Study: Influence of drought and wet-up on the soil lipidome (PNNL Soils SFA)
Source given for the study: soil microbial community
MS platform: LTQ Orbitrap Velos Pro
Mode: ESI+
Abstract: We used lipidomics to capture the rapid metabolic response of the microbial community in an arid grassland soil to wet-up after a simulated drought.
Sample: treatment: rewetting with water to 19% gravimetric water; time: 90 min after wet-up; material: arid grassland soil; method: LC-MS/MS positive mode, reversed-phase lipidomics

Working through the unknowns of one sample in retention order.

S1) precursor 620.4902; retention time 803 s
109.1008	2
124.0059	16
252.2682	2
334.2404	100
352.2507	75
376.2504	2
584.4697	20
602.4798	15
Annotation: Tentatively Sulfobacin A, CC(C)CCCCCCCCCCCC(O)CC(=O)NC(CS(=O)(=O)O)C(O)CCCCCCCCCCCC(C)C or a related isomer (C34H69NO6S, [M+H]+). Estimated probability 0.53.
Structure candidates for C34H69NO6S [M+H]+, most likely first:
  Sulfobacin A, CC(C)CCCCCCCCCCCC(O)CC(=O)NC(CS(=O)(=O)O)C(O)CCCCCCCCCCCC(C)C, p=0.53
  CCCCCCCCCCCCCCCC(O)C(=O)NC(CS(=O)(=O)O)C(O)CCCCCCCCCCCCCC, p=0.09
  not listed, p=0.38
Assigned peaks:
  124.0059: C2H6NO3S+
  334.2404: C17H36NO3S+
  352.2507: C17H38NO4S+
  584.4697: C34H66NO4S+ (loss of 2 H2O)
  602.4798: C34H68NO5S+ (loss of H2O)

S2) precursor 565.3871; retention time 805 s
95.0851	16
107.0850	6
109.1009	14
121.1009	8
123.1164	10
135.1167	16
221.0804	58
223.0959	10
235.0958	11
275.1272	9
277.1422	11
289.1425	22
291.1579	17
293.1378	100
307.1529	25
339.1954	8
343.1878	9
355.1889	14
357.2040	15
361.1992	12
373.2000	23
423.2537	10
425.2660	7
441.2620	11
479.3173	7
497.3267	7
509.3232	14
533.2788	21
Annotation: Likely formula C36H52O5 ([M+H]+, ion C36H53O5+). Estimated probability 0.75.
Structure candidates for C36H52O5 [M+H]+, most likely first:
  CCC(C)C(=O)C12C(=O)C3=C(OC(C)(C)C4OC34)C(CC=C(C)C)(CC(CC=C(C)C)C1(C)CCC=C(C)C)C2=O (in silico), p=0.10
  CCC(C)C(=O)C12C(=O)C3(CC=C(C)CCC=C(C)C)CC(C(C4OC4(C)C)C(CC=C(C)C)(C3=O)C1=O)C2(C)C, p=0.04
  not listed, p=0.86
Assigned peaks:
  95.0851: C7H11+
  107.0850: C8H11+
  109.1009: C8H13+
  121.1009: C9H13+
  123.1164: C9H15+
  135.1167: C10H15+
  221.0804: C12H13O4+
  223.0959: C12H15O4+
  235.0958: C13H15O4+
  275.1272: C16H19O4+
  277.1422: C16H21O4+
  289.1425: C17H21O4+
  291.1579: C17H23O4+
  293.1378: C16H21O5+
  307.1529: C17H23O5+
  339.1954: C22H27O3+
  355.1889: C22H27O4+
  357.2040: C22H29O4+
  361.1992: C21H29O5+
  373.2000: C22H29O5+
  425.2660: C27H37O4+
  441.2620: C27H37O5+
  497.3267: C31H45O5+ (loss of C5H8)
  509.3232: C32H45O5+ (loss of C4H8)

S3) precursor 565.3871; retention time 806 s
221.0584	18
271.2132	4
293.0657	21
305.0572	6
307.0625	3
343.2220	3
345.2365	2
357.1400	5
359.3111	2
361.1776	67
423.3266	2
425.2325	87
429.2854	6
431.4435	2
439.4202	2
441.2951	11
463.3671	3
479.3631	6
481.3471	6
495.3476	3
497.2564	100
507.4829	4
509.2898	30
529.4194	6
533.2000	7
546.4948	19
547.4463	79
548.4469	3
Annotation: Ion formula probably C36H53O5+. A better scan would help confirm this. Some main peaks are unassigned, so the spectrum may be mixed.

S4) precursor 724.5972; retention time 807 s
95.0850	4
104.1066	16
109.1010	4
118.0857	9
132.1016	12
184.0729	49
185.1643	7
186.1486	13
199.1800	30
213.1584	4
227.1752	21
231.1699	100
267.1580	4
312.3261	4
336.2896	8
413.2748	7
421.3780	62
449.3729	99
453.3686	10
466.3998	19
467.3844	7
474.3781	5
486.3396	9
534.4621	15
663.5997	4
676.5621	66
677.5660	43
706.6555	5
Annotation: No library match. No confident formula. By mass alone: 132.1016 C6H14NO2+, 118.0857 C5H12NO2+, 104.1066 C5H14NO+.

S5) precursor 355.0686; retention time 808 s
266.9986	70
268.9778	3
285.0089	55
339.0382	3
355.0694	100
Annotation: Reads as siloxane background ion. Estimated probability 0.95.

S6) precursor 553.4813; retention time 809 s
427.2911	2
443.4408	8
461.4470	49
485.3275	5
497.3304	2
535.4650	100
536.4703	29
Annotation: Ion formula probably C34H65O5+.

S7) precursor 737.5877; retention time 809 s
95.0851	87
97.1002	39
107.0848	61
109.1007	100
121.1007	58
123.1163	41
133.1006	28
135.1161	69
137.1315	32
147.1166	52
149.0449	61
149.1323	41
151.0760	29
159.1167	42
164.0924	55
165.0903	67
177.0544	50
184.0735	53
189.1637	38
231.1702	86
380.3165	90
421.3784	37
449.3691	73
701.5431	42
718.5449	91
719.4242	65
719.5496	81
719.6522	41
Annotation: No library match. No confident formula. By mass alone: 164.0924 C7H10N5+, 159.1167 C12H15+, 149.1323 C11H17+, 147.1166 C11H15+, 137.1315 C10H17+, 135.1161 C10H15+, 133.1006 C10H13+, 123.1163 C9H15+, 121.1007 C9H13+, 109.1007 C8H13+, 107.0848 C8H11+, 97.1002 C7H13+, 95.0851 C7H11+.

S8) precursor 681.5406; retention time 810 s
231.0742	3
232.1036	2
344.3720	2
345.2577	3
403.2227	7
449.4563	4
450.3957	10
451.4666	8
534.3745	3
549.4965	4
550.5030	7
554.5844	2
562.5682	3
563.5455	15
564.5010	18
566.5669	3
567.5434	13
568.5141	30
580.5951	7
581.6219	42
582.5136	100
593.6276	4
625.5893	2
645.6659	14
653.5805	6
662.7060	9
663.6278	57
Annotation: Reads as inorganic or metal-containing ion. Estimated probability 0.65.

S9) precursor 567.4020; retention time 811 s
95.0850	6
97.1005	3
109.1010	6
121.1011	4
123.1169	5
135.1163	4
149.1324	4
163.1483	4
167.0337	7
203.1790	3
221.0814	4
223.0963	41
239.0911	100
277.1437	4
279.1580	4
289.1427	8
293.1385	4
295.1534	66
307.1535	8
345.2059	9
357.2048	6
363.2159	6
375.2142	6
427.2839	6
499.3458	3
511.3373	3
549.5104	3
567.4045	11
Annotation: Tentatively Furoadhyperforin B, CCC(C)C(=O)C12C(=O)C3=C(OC(C(C)(C)O)C3)C(CC=C(C)C)(CC(CC=C(C)C)C1(C)CCC=C(C)C)C2=O or a related isomer (C36H54O5, [M+H]+). Likely class: Prenol lipids. Estimated probability 0.52.
Assigned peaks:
  95.0850: C7H11+
  109.1010: C8H13+
  123.1169: C9H15+
  135.1163: C10H15+
  149.1324: C11H17+
  167.0337: C8H7O4+
  223.0963: C12H15O4+
  239.0911: C12H15O5+
  277.1437: C16H21O4+
  279.1580: C16H23O4+
  289.1427: C17H21O4+
  295.1534: C16H23O5+
  307.1535: C17H23O5+
  345.2059: C21H29O4+
  357.2048: C22H29O4+
  363.2159: C21H31O5+
  375.2142: C22H31O5+
  427.2839: C27H39O4+
  567.4045: C36H55O5+ precursor

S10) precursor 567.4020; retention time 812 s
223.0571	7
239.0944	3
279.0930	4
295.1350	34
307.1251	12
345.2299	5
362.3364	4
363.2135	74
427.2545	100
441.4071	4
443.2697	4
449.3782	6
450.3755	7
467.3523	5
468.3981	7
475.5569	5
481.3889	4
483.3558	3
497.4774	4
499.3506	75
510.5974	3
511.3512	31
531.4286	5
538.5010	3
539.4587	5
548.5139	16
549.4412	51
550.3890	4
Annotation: Ion formula C36H55O5+; adduct and structure open. A better scan would help confirm this. Some main peaks are unassigned, so the spectrum may be mixed.

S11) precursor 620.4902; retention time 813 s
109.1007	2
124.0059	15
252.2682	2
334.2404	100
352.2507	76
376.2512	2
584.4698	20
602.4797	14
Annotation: Tentatively Sulfobacin A, CC(C)CCCCCCCCCCCC(O)CC(=O)NC(CS(=O)(=O)O)C(O)CCCCCCCCCCCC(C)C or a related isomer (C34H69NO6S, [M+H]+). Likely class: Fatty Acyls. Estimated probability 0.53.
Structure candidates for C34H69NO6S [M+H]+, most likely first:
  Sulfobacin A, CC(C)CCCCCCCCCCCC(O)CC(=O)NC(CS(=O)(=O)O)C(O)CCCCCCCCCCCC(C)C, p=0.53
  CCCCCCCCCCCCCCCC(O)C(=O)NC(CS(=O)(=O)O)C(O)CCCCCCCCCCCCCC, p=0.09
  not listed, p=0.38
Assigned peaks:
  124.0059: C2H6NO3S+
  334.2404: C17H36NO3S+
  352.2507: C17H38NO4S+
  584.4698: C34H66NO4S+ (loss of 2 H2O)
  602.4797: C34H68NO5S+ (loss of H2O)

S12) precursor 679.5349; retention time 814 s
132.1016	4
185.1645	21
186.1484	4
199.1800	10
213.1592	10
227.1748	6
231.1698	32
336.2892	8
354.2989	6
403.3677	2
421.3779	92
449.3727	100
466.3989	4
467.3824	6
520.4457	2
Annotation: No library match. Tentative formulas, best first: C36H76N2O7P+ (96% of fragment height).

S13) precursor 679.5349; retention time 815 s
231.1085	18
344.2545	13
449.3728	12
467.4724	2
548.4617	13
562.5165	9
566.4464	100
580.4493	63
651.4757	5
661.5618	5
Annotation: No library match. Tentative formulas, best first: C36H76N2O7P+ (76% of fragment height).

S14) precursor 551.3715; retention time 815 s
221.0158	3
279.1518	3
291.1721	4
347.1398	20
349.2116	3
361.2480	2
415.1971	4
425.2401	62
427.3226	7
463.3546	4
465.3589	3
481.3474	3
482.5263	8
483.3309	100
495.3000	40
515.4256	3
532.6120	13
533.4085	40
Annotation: Ion formula probably C35H51O5+. A better scan would help confirm this. Some main peaks are unassigned, so the spectrum may be mixed.

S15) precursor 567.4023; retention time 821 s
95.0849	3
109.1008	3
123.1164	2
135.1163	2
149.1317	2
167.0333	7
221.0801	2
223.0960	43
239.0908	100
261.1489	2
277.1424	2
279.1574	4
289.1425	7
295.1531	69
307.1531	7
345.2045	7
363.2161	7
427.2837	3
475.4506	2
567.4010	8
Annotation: Tentatively Furoadhyperforin B, CCC(C)C(=O)C12C(=O)C3=C(OC(C(C)(C)O)C3)C(CC=C(C)C)(CC(CC=C(C)C)C1(C)CCC=C(C)C)C2=O or a related isomer (C36H54O5, [M+H]+). Likely class: Prenol lipids. Estimated probability 0.52.
Assigned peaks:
  167.0333: C8H7O4+
  223.0960: C12H15O4+
  239.0908: C12H15O5+
  289.1425: C17H21O4+
  295.1531: C16H23O5+
  307.1531: C17H23O5+
  345.2045: C21H29O4+
  363.2161: C21H31O5+
  567.4010: C36H55O5+ precursor

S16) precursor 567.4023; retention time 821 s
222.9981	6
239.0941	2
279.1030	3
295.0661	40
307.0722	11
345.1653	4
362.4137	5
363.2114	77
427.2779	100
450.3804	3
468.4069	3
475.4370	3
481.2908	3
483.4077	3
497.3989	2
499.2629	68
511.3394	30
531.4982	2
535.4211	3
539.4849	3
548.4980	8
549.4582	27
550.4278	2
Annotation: Ion formula C36H55O5+; adduct and structure open. A better scan would help confirm this. Some main peaks are unassigned, so the spectrum may be mixed.

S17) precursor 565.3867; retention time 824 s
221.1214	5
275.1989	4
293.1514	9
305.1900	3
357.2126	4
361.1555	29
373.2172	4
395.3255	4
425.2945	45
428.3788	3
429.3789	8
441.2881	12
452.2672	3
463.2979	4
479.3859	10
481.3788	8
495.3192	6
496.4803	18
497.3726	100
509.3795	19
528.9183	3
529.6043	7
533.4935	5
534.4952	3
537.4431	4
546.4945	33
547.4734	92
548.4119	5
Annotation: Ion formula C36H53O5+; adduct and structure open. A better scan would help confirm this. Some main peaks are unassigned, so the spectrum may be mixed.

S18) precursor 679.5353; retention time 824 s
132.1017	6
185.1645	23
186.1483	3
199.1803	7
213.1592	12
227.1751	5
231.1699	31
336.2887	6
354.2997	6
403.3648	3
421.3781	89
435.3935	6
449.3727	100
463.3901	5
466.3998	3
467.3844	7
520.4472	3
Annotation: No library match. Tentative formulas, best first: C36H76N2O7P+ (100% of fragment height). The first would be C36H75N2O7P as [M+H]+. Assuming C36H76N2O7P+: assigned ions: 467.3844 C25H56O5P+, 463.3901 C26H56O4P+, 449.3727 C25H54O4P+, 435.3935 C25H56O3P+, 421.3781 C24H54O3P+, 354.2997 C21H40NO3+, 336.2887 C21H38NO2+, 231.1699 C11H23N2O3+, 227.1751 C12H23N2O2+, 213.1592 C11H21N2O2+, 199.1803 C11H23N2O+, 185.1645 C10H21N2O+, 132.1017 C6H14NO2+.

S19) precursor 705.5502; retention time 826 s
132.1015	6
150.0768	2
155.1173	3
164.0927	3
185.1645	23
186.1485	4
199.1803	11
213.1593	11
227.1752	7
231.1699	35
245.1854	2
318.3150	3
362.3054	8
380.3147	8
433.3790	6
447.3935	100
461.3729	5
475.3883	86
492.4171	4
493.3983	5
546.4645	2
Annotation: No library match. Tentative formulas, best first: C40H73N4O6+ (97% of fragment height); C38H78N2O7P+ (97% of fragment height). By mass alone: 132.1015 C6H14NO2+.
